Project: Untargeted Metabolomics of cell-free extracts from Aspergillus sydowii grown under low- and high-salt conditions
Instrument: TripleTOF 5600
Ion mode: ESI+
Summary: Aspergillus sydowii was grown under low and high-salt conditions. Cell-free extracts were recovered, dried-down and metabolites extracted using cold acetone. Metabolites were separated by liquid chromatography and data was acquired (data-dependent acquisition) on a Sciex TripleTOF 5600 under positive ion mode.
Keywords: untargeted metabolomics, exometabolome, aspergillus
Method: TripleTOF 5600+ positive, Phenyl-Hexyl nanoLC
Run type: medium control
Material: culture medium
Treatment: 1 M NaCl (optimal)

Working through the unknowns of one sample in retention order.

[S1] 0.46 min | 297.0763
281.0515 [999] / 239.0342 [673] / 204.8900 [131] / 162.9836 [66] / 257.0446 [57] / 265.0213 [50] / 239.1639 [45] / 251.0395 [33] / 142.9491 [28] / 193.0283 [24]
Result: Reads as siloxane background ion.

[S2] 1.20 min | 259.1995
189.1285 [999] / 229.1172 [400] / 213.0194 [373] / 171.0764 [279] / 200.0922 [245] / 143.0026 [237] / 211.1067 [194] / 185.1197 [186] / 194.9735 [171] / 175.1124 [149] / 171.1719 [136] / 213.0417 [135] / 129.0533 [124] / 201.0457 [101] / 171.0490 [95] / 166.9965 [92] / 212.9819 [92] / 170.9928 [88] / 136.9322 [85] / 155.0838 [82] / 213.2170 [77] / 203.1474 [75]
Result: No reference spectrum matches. No confident formula.

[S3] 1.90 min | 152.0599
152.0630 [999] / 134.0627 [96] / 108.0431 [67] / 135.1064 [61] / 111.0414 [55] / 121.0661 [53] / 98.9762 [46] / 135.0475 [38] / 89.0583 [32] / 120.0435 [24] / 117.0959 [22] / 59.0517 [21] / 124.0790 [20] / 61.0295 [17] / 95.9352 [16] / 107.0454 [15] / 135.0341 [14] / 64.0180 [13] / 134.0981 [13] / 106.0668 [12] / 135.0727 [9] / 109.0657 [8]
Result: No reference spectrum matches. No confident formula. Neutral losses: NH3 to 135.0341.

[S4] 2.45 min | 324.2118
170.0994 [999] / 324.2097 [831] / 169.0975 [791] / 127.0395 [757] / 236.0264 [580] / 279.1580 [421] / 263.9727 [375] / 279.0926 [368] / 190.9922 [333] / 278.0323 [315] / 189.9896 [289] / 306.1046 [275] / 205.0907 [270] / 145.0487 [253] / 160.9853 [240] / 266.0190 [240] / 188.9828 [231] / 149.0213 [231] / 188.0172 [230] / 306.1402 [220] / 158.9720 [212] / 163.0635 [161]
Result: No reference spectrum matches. No confident formula. Neutral losses: C2H7N to 279.1580.

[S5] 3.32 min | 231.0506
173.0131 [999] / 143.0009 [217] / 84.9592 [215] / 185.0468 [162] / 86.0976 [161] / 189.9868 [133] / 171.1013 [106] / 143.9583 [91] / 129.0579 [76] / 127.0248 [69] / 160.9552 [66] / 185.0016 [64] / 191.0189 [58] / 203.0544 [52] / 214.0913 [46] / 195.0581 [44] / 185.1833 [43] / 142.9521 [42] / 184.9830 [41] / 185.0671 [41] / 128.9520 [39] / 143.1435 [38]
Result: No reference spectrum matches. No confident formula. Neutral losses: CH2O2 to 185.0468.

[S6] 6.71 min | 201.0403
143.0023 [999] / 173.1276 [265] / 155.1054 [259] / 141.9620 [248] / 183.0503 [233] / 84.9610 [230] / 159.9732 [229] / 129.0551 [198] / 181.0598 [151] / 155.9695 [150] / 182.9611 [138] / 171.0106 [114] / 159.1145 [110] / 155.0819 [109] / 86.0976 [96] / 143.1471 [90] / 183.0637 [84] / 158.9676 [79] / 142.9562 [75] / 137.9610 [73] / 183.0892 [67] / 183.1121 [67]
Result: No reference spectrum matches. No confident formula.

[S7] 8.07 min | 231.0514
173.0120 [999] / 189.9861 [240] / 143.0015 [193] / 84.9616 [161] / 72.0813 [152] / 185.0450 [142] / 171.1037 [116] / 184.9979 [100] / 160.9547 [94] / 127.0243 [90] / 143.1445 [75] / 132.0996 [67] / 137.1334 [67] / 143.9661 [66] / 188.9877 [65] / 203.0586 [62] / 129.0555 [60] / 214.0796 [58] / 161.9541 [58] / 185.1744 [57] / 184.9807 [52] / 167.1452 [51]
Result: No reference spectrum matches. No confident formula. Fragments with one fitting formula: 72.0813 C4H10N+.

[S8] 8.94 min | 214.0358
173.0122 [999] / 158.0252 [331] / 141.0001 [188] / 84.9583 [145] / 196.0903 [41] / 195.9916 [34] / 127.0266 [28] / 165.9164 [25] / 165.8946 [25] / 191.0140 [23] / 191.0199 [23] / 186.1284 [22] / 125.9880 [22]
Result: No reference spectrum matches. Candidate ion formulas, none certain: C8H9ClN3O2+ (48% of fragment height).
